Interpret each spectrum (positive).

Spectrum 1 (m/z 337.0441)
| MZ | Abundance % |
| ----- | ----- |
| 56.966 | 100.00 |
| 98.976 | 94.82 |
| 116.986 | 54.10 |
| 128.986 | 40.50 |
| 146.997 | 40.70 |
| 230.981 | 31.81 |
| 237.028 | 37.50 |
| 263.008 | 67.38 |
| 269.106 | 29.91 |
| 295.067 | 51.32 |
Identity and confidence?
Probably not a sample metabolite as such: calcium adduct ion, CaC10H17O10+. Confidence 0.92. Collision energy 27.5.

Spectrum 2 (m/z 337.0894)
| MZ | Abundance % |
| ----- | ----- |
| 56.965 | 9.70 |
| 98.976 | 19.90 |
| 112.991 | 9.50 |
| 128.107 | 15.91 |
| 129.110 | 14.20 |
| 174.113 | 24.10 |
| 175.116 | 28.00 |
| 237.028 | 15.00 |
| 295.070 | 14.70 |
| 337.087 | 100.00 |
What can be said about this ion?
Fragments with one fitting formula: 174.113 C8H16NO3+, 128.107 C7H14NO+. Formula: undetermined. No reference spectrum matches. Collision energy 27.5.

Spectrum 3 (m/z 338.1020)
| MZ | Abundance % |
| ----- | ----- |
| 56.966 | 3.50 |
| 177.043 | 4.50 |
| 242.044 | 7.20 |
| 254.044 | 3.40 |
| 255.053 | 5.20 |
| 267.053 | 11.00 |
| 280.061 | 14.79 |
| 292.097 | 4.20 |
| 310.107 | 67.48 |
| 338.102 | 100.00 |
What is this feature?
C19H16NO5+; most likely C19H15NO5 as [M+H]+. No structure assigned. Confidence 0.84. Collision energy 27.5.
Fragment ions: 242.044 = C13H8NO4+; 254.044 = C14H8NO4+; 267.053 = C15H9NO4+•; 280.061 = C16H10NO4+; 292.097 = C18H14NO3+; 310.107 = C18H16NO4+; 338.102 = precursor

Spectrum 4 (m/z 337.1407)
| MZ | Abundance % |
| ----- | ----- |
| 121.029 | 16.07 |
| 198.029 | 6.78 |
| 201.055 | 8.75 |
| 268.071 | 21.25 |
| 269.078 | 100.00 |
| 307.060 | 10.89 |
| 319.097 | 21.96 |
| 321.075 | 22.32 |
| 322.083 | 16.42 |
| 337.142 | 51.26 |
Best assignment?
Tentative composition C19H22NaO4+. Confidence 0.61. Collision energy 27.5.
Possible structures for C19H22O4 [M+Na]+ (probability): Antrodin A, CC(C)=CCOc1ccc(C2=C(CC(C)C)C(=O)OC2=O)cc1 (0.14); CC(C)=CCOc1ccc2ccc(=O)oc2c1CC1OC1(C)C (0.06); CC(C)=CCOc1c2c(cc3ccc(=O)oc13)CCC(C)(C)O2 (0.04); none of these (0.76)
Fragment ions: 121.029 = C7H5O2+; 201.055 = C12H9O3+; 268.071 = C14H13NaO4+•; 269.078 = C14H14NaO4+; 337.142 = precursor

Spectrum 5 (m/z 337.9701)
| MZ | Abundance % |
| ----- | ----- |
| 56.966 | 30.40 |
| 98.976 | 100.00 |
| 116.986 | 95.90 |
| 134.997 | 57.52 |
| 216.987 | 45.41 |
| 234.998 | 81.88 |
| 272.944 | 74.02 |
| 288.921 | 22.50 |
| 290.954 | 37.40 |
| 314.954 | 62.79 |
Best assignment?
Reads as inorganic or metal-containing ion. Confidence 0.80. Collision energy 27.5.

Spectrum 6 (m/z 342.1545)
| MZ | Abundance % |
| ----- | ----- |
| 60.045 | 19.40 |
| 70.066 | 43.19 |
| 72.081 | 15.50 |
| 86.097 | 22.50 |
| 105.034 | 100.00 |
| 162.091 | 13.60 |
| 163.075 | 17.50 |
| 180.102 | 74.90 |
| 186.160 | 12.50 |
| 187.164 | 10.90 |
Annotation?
C16H24NO7+; most likely C16H23NO7 as [M+H]+. No structure assigned. Confidence 0.87. Collision energy 27.5.
Possible structures for C16H23NO7 [M+H]+ (probability): O=C(NCCCOC1OC(CO)C(O)C(O)C1O)c1ccccc1 (0.44); none of these (0.56)
Fragment ions: 60.045 = C2H6NO+; 70.066 = C4H8N+; 72.081 = C4H10N+; 86.097 = C5H12N+; 105.034 = C7H5O+; 162.091 = C10H12NO+; 163.075 = C10H11O2+; 180.102 = C10H14NO2+

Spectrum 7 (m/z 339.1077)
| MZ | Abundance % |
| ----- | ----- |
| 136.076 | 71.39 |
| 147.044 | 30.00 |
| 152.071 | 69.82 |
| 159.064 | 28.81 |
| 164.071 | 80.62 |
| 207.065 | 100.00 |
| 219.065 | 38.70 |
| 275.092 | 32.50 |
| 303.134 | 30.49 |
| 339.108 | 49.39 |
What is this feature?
Neutral losses: CH2O2 + H2O to 275.092, C5H8O4 to 207.065. Fragments with one fitting formula: 152.071 C8H10NO2+, 136.076 C8H10NO+. Often a marker: 136.076 (tyrosine immonium); isomers are possible. Formula: undetermined. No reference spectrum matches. Collision energy 27.5.

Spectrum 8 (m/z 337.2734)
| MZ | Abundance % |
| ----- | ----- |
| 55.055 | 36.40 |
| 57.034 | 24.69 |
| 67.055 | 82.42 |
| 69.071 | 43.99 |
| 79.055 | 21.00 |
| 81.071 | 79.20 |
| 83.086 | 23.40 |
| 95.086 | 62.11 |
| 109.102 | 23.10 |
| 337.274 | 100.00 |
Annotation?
Likely the lipid MG 18:2 (C21H38O4, [M+H-H2O]+). Confidence 0.70. Collision energy 27.5.
Fragment ions: 55.055 = C4H7+; 57.034 = C3H5O+; 67.055 = C5H7+; 69.071 = C5H9+; 79.055 = C6H7+; 81.071 = C6H9+; 83.086 = C6H11+; 95.086 = C7H11+; 109.102 = C8H13+; 337.274 = precursor

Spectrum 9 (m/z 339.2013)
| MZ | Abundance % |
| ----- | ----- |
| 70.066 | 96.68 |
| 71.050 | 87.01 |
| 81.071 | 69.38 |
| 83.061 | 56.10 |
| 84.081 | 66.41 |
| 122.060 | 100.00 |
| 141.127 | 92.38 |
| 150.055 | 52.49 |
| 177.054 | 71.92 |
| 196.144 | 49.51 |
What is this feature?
Fragments with one fitting formula: 141.127 C9H17O+, 122.060 C7H8NO+. Formula: undetermined. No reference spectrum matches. Collision energy 27.5.

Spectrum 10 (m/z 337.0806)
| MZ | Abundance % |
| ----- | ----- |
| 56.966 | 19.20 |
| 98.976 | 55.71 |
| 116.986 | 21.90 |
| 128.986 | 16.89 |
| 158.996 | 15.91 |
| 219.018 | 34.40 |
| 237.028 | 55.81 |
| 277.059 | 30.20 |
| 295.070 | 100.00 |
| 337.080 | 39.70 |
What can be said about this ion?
Probably not a sample metabolite as such: calcium adduct ion, CaC11H21O9+. Confidence 0.89. Collision energy 27.5.

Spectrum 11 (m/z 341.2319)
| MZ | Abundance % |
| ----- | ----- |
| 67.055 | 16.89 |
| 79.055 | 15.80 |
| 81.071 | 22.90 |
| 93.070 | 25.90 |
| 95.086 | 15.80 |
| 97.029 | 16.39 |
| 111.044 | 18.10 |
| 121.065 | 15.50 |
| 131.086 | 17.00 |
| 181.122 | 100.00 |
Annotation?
C19H33O5+; most likely C19H32O5 as [M+H]+. No structure assigned. Confidence 0.81. Collision energy 27.5.
Fragment ions: 67.055 = C5H7+; 79.055 = C6H7+; 81.071 = C6H9+; 93.070 = C7H9+; 95.086 = C7H11+; 97.029 = C5H5O2+; 111.044 = C6H7O2+; 121.065 = C8H9O+; 131.086 = C10H11+; 181.122 = C11H17O2+

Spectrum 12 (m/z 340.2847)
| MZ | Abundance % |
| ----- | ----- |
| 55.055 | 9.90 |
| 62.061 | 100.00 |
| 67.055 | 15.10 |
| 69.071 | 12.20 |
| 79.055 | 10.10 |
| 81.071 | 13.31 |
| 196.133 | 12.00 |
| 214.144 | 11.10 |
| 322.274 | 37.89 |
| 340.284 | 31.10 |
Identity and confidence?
C20H38NO3+; most likely C20H37NO3 as [M+H]+. No structure assigned. Confidence 0.88. Collision energy 27.5.
Fragment ions: 55.055 = C4H7+; 62.061 = C2H8NO+; 67.055 = C5H7+; 69.071 = C5H9+; 79.055 = C6H7+; 81.071 = C6H9+; 196.133 = C11H18NO2+; 214.144 = C11H20NO3+; 322.274 = C20H36NO2+; 340.284 = precursor

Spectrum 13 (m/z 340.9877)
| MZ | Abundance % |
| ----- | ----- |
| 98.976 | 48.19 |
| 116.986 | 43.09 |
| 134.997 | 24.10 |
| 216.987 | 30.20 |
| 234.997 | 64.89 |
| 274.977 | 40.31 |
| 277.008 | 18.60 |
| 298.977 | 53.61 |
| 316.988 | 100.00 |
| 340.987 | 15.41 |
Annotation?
Reads as inorganic or metal-containing ion. Confidence 0.80. Collision energy 27.5.

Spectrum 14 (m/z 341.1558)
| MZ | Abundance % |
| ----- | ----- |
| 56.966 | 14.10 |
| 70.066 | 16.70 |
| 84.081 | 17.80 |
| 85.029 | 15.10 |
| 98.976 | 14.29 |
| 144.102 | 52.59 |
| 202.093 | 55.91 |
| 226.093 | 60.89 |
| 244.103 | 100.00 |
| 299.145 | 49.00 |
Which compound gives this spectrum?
Neutral losses: C2H2O to 299.145. Fragments with one fitting formula: 144.102 C7H14NO2+. Formula: undetermined. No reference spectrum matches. Collision energy 27.5.

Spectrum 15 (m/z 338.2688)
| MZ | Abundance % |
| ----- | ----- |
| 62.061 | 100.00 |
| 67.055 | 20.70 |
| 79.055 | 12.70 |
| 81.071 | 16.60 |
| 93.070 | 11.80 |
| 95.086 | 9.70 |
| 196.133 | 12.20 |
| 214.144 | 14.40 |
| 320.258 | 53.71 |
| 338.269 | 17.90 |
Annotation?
Likely the lipid NAE 18:3;O (C20H35NO3, [M+H]+). Confidence 0.82. Collision energy 27.5.
Fragment ions: 62.061 = C2H8NO+; 67.055 = C5H7+; 79.055 = C6H7+; 81.071 = C6H9+; 93.070 = C7H9+; 95.086 = C7H11+; 196.133 = C11H18NO2+; 214.144 = C11H20NO3+; 320.258 = C20H34NO2+; 338.269 = precursor

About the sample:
Source given for the study: Citrus trifoliata
Mass spectrometer: Q Exactive
Data set: Reference metabolome of Citrus trifoliata, several tissues, redundant spectra removed
